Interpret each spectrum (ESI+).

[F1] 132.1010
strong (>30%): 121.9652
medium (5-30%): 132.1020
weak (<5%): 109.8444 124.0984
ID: Ion formula C6H14NO2+; adduct and structure open. A better scan would help confirm this. Much of the strong signal is not assigned to this ion. Observed at 563 s.

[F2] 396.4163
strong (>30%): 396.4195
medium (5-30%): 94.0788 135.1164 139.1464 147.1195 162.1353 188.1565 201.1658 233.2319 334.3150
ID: Best ion formula, uncertain: C26H54NO+. A better scan would help confirm this. Observed at 566 s.

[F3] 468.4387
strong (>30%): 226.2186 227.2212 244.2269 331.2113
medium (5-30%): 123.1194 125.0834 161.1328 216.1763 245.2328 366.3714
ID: Best ion formula, uncertain: C29H58NO3+. A better scan would help confirm this. Observed at 567 s.

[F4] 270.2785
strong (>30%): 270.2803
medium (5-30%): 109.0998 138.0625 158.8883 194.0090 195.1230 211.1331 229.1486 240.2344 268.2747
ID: Best ion formula, uncertain: C17H36NO+. Observed at 571 s.

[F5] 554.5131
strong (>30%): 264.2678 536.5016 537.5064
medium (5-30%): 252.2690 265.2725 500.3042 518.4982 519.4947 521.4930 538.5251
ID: C34H68NO4+; most likely C34H67NO4 as [M+H]+. No structure assigned. A better scan would help confirm this. Observed at 575 s.
Peak formulas, by exact mass: 536.5016 C34H66NO3+ loss of H2O; 264.2678 C18H34N+; 252.2690 C17H34N+

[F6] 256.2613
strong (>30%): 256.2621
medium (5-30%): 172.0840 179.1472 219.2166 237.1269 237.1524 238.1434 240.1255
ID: Best ion formula, uncertain: C16H34NO+. A better scan would help confirm this. Much of the strong signal is not assigned to this ion. Observed at 575 s.

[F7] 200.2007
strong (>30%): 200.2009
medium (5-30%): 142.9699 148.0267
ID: Best ion formula, uncertain: C12H26NO+. A better scan would help confirm this. Observed at 575 s.

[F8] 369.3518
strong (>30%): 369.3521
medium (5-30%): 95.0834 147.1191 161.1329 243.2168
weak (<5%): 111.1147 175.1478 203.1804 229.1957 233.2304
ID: Ion formula C27H45+; adduct and structure open. Observed at 579 s.

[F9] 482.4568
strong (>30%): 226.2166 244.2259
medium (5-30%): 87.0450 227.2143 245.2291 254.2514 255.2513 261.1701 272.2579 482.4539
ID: C30H60NO3+; most likely C30H59NO3 as [M+H]+. No structure assigned. Class: Fatty Acyls. A better scan would help confirm this. Observed at 582 s.
Peak formulas, by exact mass: 482.4539 C30H60NO3+ (precursor); 272.2579 C16H34NO2+; 244.2259 C14H30NO2+; 226.2166 C14H28NO+; 87.0450 C4H7O2+

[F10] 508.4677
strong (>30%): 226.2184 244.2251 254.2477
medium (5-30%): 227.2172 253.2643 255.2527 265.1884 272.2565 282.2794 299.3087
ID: Best ion formula, uncertain: C32H62NO3+. A better scan would help confirm this. Observed at 586 s.

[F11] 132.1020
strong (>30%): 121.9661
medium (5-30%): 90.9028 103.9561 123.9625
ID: Best ion formula, uncertain: C6H14NO2+. Much of the strong signal is not assigned to this ion. Observed at 588 s.

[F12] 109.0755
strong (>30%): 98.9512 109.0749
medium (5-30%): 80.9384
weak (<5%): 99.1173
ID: Best ion formula, uncertain: C6H9N2+. A better scan would help confirm this. Observed at 595 s.

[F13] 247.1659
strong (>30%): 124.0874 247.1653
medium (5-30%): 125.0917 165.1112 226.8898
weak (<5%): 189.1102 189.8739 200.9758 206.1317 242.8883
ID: Ion formula C12H19N6+; adduct and structure open. A better scan would help confirm this. Observed at 598 s.
Peak formulas, by exact mass: 247.1653 C12H19N6+ (precursor); 124.0874 C6H10N3+ loss of C6H9N3

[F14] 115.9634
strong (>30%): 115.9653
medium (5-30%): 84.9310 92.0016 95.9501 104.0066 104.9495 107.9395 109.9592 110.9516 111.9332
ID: Reads as inorganic or metal-containing ion. A better scan would help confirm this. Observed at 598 s.

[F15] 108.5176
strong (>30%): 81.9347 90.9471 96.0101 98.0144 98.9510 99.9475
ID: Reads as inorganic or metal-containing ion. A better scan would help confirm this. Observed at 599 s.

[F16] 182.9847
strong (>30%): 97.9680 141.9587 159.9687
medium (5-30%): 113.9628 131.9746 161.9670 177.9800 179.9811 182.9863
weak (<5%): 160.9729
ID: Reads as inorganic or metal-containing ion. Observed at 599 s.

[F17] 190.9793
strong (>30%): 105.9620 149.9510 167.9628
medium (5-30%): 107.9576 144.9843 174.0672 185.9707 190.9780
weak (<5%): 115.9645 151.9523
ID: Reads as inorganic or metal-containing ion. Observed at 599 s.

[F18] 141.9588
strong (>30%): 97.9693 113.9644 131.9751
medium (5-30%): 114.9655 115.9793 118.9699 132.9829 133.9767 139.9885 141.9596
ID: Reads as inorganic or metal-containing ion. Observed at 599 s.

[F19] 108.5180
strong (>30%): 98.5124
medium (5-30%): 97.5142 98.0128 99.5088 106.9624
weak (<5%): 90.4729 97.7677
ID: Reads as inorganic or metal-containing ion. A better scan would help confirm this. Observed at 600 s.

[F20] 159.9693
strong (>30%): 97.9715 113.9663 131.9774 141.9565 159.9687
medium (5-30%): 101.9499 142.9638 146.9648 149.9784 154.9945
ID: Best ion formula, uncertain: C4H2NO4S+. A better scan would help confirm this. Observed at 601 s.

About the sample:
Sample origin: Homo sapiens
Mass spectrometer: maXis
Preparation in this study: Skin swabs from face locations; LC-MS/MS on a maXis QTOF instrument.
Time: day 14, 84 hours after use
Treatment: Colgate facial cleanser
Material: facial skin swab
Study: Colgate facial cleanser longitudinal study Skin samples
